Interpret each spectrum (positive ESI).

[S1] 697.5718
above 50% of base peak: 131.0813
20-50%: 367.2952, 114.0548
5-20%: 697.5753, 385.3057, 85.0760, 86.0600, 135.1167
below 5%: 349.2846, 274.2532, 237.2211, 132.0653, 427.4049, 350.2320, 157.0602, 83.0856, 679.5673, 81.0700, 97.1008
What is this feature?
Low-mass fragments fit 135.1167 C10H15+, 131.0813 C5H11N2O2+, 114.0548 C5H8NO2+, 86.0600 C4H8NO+, 85.0760 C4H9N2+. Candidate ion formulas, none certain: C40H77N2O7+ (score 0.30, explains 94%). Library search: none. Eluted at 9.7 min.

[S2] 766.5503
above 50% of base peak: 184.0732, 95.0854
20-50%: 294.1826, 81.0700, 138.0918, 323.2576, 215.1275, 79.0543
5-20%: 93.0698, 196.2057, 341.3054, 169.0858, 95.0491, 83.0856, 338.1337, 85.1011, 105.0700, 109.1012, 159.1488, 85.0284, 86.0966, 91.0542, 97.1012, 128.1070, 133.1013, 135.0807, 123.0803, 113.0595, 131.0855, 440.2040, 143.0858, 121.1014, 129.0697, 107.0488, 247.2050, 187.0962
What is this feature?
Low-mass fragments fit 143.0858 C11H11+, 138.0918 C8H12NO+, 135.0807 C9H11O+, 133.1013 C10H13+, 131.0855 C10H11+, 129.0697 C10H9+, 121.1014 C9H13+, 109.1012 C8H13+, 105.0700 C8H9+, 97.1012 C7H13+, 95.0854 C7H11+, 93.0698 C7H9+, 91.0542 C7H7+, 86.0966 C5H12N+, 85.1011 C6H13+, 85.0284 C4H5O2+, 83.0856 C6H11+, 81.0700 C6H9+, 79.0543 C6H7+. Formula: undetermined. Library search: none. Eluted at 9.8 min.

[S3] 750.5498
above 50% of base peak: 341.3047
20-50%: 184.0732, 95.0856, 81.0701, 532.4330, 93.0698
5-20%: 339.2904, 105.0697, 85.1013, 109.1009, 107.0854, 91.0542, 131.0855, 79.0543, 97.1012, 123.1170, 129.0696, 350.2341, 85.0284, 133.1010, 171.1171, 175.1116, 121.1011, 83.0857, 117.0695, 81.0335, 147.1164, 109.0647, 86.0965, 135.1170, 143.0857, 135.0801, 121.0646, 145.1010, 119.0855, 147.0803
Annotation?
Low-mass fragments fit 171.1171 C13H15+, 147.1164 C11H15+, 145.1010 C11H13+, 143.0857 C11H11+, 135.1170 C10H15+, 133.1010 C10H13+, 131.0855 C10H11+, 129.0696 C10H9+, 123.1170 C9H15+, 121.1011 C9H13+, 119.0855 C9H11+, 117.0695 C9H9+, 109.1009 C8H13+, 107.0854 C8H11+, 105.0697 C8H9+, 97.1012 C7H13+, 95.0856 C7H11+, 93.0698 C7H9+, 91.0542 C7H7+, 86.0965 C5H12N+, 85.1013 C6H13+, 85.0284 C4H5O2+, 83.0857 C6H11+, 81.0701 C6H9+, 79.0543 C6H7+. Formula: undetermined. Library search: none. Eluted at 9.9 min.

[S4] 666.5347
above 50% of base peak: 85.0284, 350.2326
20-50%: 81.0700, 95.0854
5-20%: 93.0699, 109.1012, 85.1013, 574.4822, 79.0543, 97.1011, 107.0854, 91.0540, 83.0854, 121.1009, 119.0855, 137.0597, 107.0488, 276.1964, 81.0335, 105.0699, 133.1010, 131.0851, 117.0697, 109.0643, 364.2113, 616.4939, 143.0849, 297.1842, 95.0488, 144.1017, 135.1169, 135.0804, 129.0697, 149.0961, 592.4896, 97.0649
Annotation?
Low-mass fragments fit 143.0849 C11H11+, 135.1169 C10H15+, 133.1010 C10H13+, 131.0851 C10H11+, 129.0697 C10H9+, 121.1009 C9H13+, 119.0855 C9H11+, 117.0697 C9H9+, 109.1012 C8H13+, 107.0854 C8H11+, 105.0699 C8H9+, 97.1011 C7H13+, 95.0854 C7H11+, 93.0699 C7H9+, 91.0540 C7H7+, 85.1013 C6H13+, 85.0284 C4H5O2+, 83.0854 C6H11+, 81.0700 C6H9+, 79.0543 C6H7+. Formula: undetermined. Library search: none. Eluted at 9.9 min.

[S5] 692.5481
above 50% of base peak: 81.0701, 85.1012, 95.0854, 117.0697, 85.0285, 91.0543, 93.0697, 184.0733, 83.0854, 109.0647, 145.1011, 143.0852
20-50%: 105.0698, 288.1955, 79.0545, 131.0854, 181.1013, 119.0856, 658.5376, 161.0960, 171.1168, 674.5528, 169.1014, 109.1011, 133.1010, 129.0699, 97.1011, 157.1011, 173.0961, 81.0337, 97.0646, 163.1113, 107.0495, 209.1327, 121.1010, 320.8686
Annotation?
Low-mass fragments fit 171.1168 C13H15+, 169.1014 C13H13+, 157.1011 C12H13+, 145.1011 C11H13+, 143.0852 C11H11+, 133.1010 C10H13+, 131.0854 C10H11+, 129.0699 C10H9+, 121.1010 C9H13+, 119.0856 C9H11+, 117.0697 C9H9+, 109.1011 C8H13+, 107.0495 C7H7O+, 105.0698 C8H9+, 97.1011 C7H13+, 95.0854 C7H11+, 93.0697 C7H9+, 91.0543 C7H7+, 85.1012 C6H13+, 85.0285 C4H5O2+, 83.0854 C6H11+, 81.0701 C6H9+, 81.0337 C5H5O+, 79.0545 C6H7+. Candidate ion formulas, none certain: C41H74NO7+ (score 0.35, explains 100%). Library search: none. Eluted at 9.9 min.

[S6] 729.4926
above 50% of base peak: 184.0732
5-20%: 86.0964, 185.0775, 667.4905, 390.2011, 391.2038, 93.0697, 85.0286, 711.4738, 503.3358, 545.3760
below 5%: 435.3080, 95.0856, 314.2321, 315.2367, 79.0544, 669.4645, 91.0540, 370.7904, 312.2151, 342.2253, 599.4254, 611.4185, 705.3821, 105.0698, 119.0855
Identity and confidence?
Low-mass fragments fit 93.0697 C7H9+, 86.0964 C5H12N+, 85.0286 C4H5O2+. Formula: undetermined. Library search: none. Eluted at 9.9 min.

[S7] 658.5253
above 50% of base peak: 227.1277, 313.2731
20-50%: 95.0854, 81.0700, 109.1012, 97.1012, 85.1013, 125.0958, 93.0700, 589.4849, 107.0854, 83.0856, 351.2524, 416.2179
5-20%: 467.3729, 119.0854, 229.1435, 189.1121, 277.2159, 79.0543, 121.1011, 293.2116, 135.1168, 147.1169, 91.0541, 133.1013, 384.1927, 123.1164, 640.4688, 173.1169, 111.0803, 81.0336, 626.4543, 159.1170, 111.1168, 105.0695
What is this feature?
C37H72NO8+; most likely C37H68O8 as [M+NH4]+. No structure assigned. Confidence 0.84. Eluted at 9.9 min.
Fragment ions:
- 79.0543 C6H7+
- 81.0336 C5H5O+
- 81.0700 C6H9+
- 83.0856 C6H11+
- 85.1013 C6H13+
- 91.0541 C7H7+
- 93.0700 C7H9+
- 95.0854 C7H11+
- 97.1012 C7H13+
- 105.0695 C8H9+
- 107.0854 C8H11+
- 109.1012 C8H13+
- 111.0803 C7H11O+
- 111.1168 C8H15+
- 119.0854 C9H11+
- 121.1011 C9H13+
- 123.1164 C9H15+
- 125.0958 C8H13O+
- 133.1013 C10H13+
- 135.1168 C10H15+
- 147.1169 C11H15+
- 159.1170 C12H15+
- 173.1169 C9H17O3+
- 189.1121 C9H17O4+
- 227.1277 C12H19O4+
- 229.1435 C12H21O4+
- 277.2159 C18H29O2+
- 293.2116 C18H29O3+
- 313.2731 C19H37O3+
- 351.2524 C21H35O4+
- 467.3729 C28H51O5+

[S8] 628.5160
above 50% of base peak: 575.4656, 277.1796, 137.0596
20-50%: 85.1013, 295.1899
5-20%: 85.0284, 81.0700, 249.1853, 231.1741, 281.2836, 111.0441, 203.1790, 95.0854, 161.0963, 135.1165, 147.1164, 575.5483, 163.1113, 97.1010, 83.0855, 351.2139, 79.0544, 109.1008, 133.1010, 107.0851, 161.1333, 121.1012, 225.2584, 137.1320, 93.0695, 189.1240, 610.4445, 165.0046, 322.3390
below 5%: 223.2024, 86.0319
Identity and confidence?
Low-mass fragments fit 161.1333 C12H17+, 147.1164 C11H15+, 137.1320 C10H17+, 135.1165 C10H15+, 133.1010 C10H13+, 121.1012 C9H13+, 109.1008 C8H13+, 107.0851 C8H11+, 97.1010 C7H13+, 95.0854 C7H11+, 93.0695 C7H9+, 85.1013 C6H13+, 85.0284 C4H5O2+, 83.0855 C6H11+, 81.0700 C6H9+, 79.0544 C6H7+. Candidate ion formulas, none certain: C36H70NO7+ (score 0.46, explains 97%). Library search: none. Eluted at 9.9 min.

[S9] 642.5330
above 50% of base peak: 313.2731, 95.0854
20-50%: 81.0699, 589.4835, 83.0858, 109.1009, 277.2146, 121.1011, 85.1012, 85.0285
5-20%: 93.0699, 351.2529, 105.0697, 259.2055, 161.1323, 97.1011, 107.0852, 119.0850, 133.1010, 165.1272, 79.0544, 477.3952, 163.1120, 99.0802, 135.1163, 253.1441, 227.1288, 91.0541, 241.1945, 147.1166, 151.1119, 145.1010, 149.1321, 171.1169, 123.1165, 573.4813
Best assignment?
C37H72NO7+; most likely C37H68O7 as [M+NH4]+. No structure assigned. Confidence 0.78. Eluted at 9.9 min.
Fragment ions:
- 79.0544 C6H7+
- 81.0699 C6H9+
- 83.0858 C6H11+
- 85.0285 C4H5O2+
- 85.1012 C6H13+
- 91.0541 C7H7+
- 93.0699 C7H9+
- 95.0854 C7H11+
- 97.1011 C7H13+
- 99.0802 C6H11O+
- 105.0697 C8H9+
- 107.0852 C8H11+
- 109.1009 C8H13+
- 119.0850 C9H11+
- 121.1011 C9H13+
- 123.1165 C9H15+
- 133.1010 C10H13+
- 135.1163 C10H15+
- 145.1010 C11H13+
- 147.1166 C11H15+
- 149.1321 C11H17+
- 151.1119 C10H15O+
- 161.1323 C12H17+
- 163.1120 C11H15O+
- 165.1272 C11H17O+
- 171.1169 C13H15+
- 227.1288 C12H19O4+
- 241.1945 C18H25+
- 253.1441 C14H21O4+
- 259.2055 C18H27O+
- 277.2146 C18H29O2+
- 313.2731 C19H37O3+
- 351.2529 C21H35O4+
- 589.4835 C37H65O5+ loss of 2 H2O + NH3

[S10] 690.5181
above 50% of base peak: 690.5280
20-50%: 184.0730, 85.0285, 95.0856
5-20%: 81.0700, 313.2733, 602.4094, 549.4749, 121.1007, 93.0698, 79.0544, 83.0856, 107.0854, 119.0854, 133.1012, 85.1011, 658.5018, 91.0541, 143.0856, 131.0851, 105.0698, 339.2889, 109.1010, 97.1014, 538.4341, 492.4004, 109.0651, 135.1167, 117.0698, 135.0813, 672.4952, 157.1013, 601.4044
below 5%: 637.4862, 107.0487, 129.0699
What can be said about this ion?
Low-mass fragments fit 157.1013 C12H13+, 143.0856 C11H11+, 135.1167 C10H15+, 135.0813 C9H11O+, 133.1012 C10H13+, 131.0851 C10H11+, 129.0699 C10H9+, 121.1007 C9H13+, 119.0854 C9H11+, 117.0698 C9H9+, 109.1010 C8H13+, 109.0651 C7H9O+, 107.0854 C8H11+, 105.0698 C8H9+, 97.1014 C7H13+, 95.0856 C7H11+, 93.0698 C7H9+, 91.0541 C7H7+, 85.1011 C6H13+, 85.0285 C4H5O2+, 83.0856 C6H11+, 81.0700 C6H9+, 79.0544 C6H7+. Formula: undetermined. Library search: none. Eluted at 10.0 min.

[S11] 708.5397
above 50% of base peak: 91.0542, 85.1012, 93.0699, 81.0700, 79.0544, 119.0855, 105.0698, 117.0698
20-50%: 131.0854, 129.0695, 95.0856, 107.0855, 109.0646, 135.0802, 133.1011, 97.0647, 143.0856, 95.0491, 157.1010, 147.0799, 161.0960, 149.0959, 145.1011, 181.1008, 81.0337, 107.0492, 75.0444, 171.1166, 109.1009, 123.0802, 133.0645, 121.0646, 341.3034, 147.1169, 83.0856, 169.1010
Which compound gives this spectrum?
Candidate ion formulas, none certain: C41H74NO8+ (score 0.60, explains 100%). Top candidate: [M+H]+ of C41H73NO8. Under C41H74NO8+: fragment formulas: 341.3034 C21H41O3+, 181.1008 C14H13+, 171.1166 C13H15+, 169.1010 C13H13+, 161.0960 C11H13O+, 157.1010 C12H13+, 149.0959 C10H13O+, 147.1169 C11H15+, 147.0799 C10H11O+, 145.1011 C11H13+, 143.0856 C11H11+, 135.0802 C9H11O+, 133.1011 C10H13+, 133.0645 C9H9O+, 131.0854 C10H11+, 129.0695 C10H9+, 123.0802 C8H11O+, 121.0646 C8H9O+, 119.0855 C9H11+, 117.0698 C9H9+, 109.1009 C8H13+, 109.0646 C7H9O+, 107.0855 C8H11+, 107.0492 C7H7O+, 105.0698 C8H9+, 97.0647 C6H9O+, 95.0856 C7H11+, 95.0491 C6H7O+, 93.0699 C7H9+, 91.0542 C7H7+, 85.1012 C6H13+, 83.0856 C6H11+, 81.0700 C6H9+, 81.0337 C5H5O+, 79.0544 C6H7+, 75.0444 C3H7O2+. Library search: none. Eluted at 10.0 min.

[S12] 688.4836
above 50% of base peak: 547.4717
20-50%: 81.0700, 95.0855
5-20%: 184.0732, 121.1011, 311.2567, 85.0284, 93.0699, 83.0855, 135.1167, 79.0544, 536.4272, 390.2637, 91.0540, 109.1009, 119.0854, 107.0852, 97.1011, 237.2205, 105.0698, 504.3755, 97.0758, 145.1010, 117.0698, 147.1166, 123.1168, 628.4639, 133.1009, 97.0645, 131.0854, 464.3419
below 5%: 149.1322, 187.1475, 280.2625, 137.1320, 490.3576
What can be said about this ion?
Low-mass fragments fit 147.1166 C11H15+, 145.1010 C11H13+, 135.1167 C10H15+, 133.1009 C10H13+, 131.0854 C10H11+, 123.1168 C9H15+, 121.1011 C9H13+, 119.0854 C9H11+, 117.0698 C9H9+, 109.1009 C8H13+, 107.0852 C8H11+, 105.0698 C8H9+, 97.1011 C7H13+, 97.0758 C5H9N2+, 95.0855 C7H11+, 93.0699 C7H9+, 91.0540 C7H7+, 85.0284 C4H5O2+, 83.0855 C6H11+, 81.0700 C6H9+, 79.0544 C6H7+. Formula: undetermined. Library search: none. Eluted at 10.0 min.

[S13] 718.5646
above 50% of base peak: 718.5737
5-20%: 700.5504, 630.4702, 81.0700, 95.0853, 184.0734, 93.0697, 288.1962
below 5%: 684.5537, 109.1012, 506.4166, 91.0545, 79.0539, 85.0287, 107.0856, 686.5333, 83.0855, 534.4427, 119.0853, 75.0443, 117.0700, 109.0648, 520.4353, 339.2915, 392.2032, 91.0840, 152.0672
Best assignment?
Candidate ion formulas, none certain: C43H76NO7+ (score 0.71, explains 96%). Top candidate: [M+H]+ of C43H75NO7. Under C43H76NO7+: assigned ions: 700.5504 C43H74NO6+, 686.5333 C42H72NO6+, 630.4702 C38H64NO6+, 520.4353 C32H58NO4+, 288.1962 C18H26NO2+, 119.0853 C9H11+, 117.0700 C9H9+, 109.1012 C8H13+, 109.0648 C7H9O+, 107.0856 C8H11+, 95.0853 C7H11+, 93.0697 C7H9+, 91.0545 C7H7+, 85.0287 C4H5O2+, 83.0855 C6H11+, 81.0700 C6H9+, 79.0539 C6H7+, 75.0443 C3H7O2+. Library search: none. Eluted at 10.0 min.

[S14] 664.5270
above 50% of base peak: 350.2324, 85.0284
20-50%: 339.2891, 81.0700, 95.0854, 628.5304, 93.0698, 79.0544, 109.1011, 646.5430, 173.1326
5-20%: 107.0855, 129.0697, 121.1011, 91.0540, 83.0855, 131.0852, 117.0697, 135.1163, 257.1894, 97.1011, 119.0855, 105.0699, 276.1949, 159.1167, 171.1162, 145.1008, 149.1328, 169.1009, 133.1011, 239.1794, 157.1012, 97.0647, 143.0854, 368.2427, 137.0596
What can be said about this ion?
Low-mass fragments fit 173.1326 C13H17+, 171.1162 C13H15+, 169.1009 C13H13+, 159.1167 C12H15+, 157.1012 C12H13+, 149.1328 C11H17+, 145.1008 C11H13+, 143.0854 C11H11+, 135.1163 C10H15+, 133.1011 C10H13+, 131.0852 C10H11+, 129.0697 C10H9+, 121.1011 C9H13+, 119.0855 C9H11+, 117.0697 C9H9+, 109.1011 C8H13+, 107.0855 C8H11+, 105.0699 C8H9+, 97.1011 C7H13+, 95.0854 C7H11+, 93.0698 C7H9+, 91.0540 C7H7+, 85.0284 C4H5O2+, 83.0855 C6H11+, 81.0700 C6H9+, 79.0544 C6H7+. Candidate ion formulas, none certain: C43H70NO4+ (score 0.17, explains 96%). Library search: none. Eluted at 10.0 min.

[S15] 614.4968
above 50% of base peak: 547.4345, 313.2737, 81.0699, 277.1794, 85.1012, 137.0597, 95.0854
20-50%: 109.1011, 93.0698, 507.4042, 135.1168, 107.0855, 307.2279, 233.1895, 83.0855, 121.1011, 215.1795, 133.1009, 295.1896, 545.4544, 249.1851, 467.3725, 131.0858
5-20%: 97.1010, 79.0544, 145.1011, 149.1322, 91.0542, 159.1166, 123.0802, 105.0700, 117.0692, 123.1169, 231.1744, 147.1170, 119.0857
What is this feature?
Low-mass fragments fit 159.1166 C12H15+, 149.1322 C11H17+, 147.1170 C11H15+, 145.1011 C11H13+, 135.1168 C10H15+, 133.1009 C10H13+, 131.0858 C10H11+, 123.1169 C9H15+, 121.1011 C9H13+, 119.0857 C9H11+, 117.0692 C9H9+, 109.1011 C8H13+, 107.0855 C8H11+, 105.0700 C8H9+, 97.1010 C7H13+, 95.0854 C7H11+, 93.0698 C7H9+, 91.0542 C7H7+, 85.1012 C6H13+, 83.0855 C6H11+, 81.0699 C6H9+, 79.0544 C6H7+. Candidate ion formulas, none certain: C35H68NO7+ (score 0.42, explains 95%). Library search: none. Eluted at 10.0 min.

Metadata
Species: Tunicata
MS platform: 6545 Q-TOF LC/MS
Preparation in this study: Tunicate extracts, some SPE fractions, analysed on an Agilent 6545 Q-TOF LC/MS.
Method: Agilent 6545 Q-TOF LC/MS
Material: tunicate
Title: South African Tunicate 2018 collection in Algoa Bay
